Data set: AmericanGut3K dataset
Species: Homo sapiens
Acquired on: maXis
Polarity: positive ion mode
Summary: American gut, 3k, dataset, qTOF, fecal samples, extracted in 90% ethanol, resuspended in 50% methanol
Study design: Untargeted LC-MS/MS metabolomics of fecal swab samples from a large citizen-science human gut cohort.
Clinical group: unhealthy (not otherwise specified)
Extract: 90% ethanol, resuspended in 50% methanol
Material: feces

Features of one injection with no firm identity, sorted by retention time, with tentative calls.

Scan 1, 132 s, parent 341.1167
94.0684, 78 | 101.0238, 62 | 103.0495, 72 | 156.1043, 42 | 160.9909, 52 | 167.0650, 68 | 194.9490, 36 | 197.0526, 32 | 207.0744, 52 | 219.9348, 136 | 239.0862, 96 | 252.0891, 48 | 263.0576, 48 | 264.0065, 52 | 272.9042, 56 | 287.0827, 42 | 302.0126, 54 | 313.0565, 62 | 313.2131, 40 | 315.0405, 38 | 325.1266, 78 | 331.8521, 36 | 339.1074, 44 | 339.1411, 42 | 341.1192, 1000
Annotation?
Fragments with one fitting formula: 103.0495 C3H7N2O2+, 101.0238 C4H5O3+. No confident formula. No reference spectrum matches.

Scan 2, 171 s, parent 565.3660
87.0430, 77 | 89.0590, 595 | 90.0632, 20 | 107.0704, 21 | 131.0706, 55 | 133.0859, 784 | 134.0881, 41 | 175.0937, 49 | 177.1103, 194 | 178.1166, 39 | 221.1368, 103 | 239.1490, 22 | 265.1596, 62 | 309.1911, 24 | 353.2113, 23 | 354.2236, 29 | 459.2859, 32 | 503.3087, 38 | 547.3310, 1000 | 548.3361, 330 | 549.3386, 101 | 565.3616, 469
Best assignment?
Fragments with one fitting formula: 133.0859 C6H13O3+, 131.0706 C6H11O3+, 89.0590 C4H9O2+, 87.0430 C4H7O2+. Commonly read as 133.0859 (polyethylene glycol unit), 89.0590 (polyethylene glycol unit), though other structures fit. No confident formula. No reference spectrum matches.

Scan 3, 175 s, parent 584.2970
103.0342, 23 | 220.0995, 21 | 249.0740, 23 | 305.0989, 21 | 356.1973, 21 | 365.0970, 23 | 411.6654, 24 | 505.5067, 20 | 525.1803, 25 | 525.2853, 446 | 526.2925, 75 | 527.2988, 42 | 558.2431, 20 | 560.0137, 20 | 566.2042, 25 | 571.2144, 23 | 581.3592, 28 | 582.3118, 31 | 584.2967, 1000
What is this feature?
Ranked ion formulas (unconfirmed): C29H47NO9P+ 0.09. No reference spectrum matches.

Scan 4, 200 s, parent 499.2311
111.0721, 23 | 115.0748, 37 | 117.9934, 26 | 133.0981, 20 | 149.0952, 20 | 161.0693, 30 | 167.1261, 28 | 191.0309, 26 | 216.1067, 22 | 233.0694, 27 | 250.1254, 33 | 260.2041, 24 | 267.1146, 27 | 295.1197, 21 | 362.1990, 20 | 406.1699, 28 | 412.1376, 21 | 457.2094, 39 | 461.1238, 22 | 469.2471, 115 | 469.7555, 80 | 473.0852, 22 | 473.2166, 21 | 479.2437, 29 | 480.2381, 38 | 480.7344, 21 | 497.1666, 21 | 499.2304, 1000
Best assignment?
Composition C26H36NaO8+; not identified further. Another ion of the same compound would help confirm this.

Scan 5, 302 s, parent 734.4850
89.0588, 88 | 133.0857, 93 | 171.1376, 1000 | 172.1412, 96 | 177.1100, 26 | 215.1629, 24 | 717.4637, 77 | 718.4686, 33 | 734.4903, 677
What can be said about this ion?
Likely CCCCCCCC(=O)OCCOCCOCCOCCOCCOCCOCCOCCOCCOCCOCCOCCOCCO (C34H68O15, [M+NH4]+). Class: Fatty Acyls.
Fragment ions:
m/z 89.0588 C4H9O2+
m/z 133.0857 C6H13O3+
m/z 171.1376 C10H19O2+
m/z 717.4637 C34H69O15+ (NH3 lost)
m/z 734.4903 precursor
Candidates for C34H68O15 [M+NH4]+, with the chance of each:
CCCCCCCC(=O)OCCOCCOCCOCCOCCOCCOCCOCCOCCOCCOCCOCCOCCO: 74%
CCCCC(CC)C(=O)OCCOCCOCCOCCOCCOCCOCCOCCOCCOCCOCCOCCOCCO: 4%
something else: 22%

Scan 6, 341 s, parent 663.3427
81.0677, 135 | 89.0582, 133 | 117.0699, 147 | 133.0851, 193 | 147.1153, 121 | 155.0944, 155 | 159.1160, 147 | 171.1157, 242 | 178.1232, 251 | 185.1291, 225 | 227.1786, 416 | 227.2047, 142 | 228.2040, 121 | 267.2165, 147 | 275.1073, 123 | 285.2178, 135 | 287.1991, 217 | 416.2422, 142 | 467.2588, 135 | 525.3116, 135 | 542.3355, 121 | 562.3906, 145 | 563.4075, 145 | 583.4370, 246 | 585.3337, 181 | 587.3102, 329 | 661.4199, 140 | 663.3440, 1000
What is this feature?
Fragments with one fitting formula: 159.1160 C12H15+, 117.0699 C9H9+. No confident formula. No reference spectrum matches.

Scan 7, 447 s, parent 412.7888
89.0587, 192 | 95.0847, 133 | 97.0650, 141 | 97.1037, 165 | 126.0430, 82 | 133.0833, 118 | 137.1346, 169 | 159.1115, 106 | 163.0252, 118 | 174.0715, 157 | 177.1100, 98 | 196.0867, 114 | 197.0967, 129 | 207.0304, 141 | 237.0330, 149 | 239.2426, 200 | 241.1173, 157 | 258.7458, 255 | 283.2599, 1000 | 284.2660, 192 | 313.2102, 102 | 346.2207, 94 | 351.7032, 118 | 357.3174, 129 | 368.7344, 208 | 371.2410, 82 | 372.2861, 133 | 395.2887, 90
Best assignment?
Fragments with one fitting formula: 97.0650 C6H9O+, 95.0847 C7H11+, 89.0587 C4H9O2+. Commonly read as 89.0587 (polyethylene glycol unit), though other structures fit. No confident formula. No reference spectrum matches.

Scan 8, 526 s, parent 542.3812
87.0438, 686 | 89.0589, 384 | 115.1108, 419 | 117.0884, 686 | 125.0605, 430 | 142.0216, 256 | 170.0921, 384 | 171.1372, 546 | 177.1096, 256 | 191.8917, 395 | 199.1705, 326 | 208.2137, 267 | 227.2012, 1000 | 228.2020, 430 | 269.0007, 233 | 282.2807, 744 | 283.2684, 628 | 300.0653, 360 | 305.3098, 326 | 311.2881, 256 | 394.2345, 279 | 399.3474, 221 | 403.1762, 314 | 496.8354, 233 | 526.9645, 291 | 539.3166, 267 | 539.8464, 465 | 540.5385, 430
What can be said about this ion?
Fragments with one fitting formula: 125.0605 C7H9O2+, 89.0589 C4H9O2+, 87.0438 C4H7O2+. Commonly read as 89.0589 (polyethylene glycol unit), though other structures fit. No confident formula. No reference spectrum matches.

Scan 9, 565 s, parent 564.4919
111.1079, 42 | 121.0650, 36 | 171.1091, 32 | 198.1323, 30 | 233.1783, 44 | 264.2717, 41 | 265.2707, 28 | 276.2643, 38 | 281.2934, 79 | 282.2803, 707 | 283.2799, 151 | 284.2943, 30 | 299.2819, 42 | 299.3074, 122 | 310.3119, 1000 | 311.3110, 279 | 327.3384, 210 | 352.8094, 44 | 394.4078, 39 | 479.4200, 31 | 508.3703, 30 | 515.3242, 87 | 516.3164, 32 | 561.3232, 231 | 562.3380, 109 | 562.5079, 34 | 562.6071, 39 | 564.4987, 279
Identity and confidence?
Tentative composition C33H67NNaO4+. Another ion of the same compound would help confirm this.
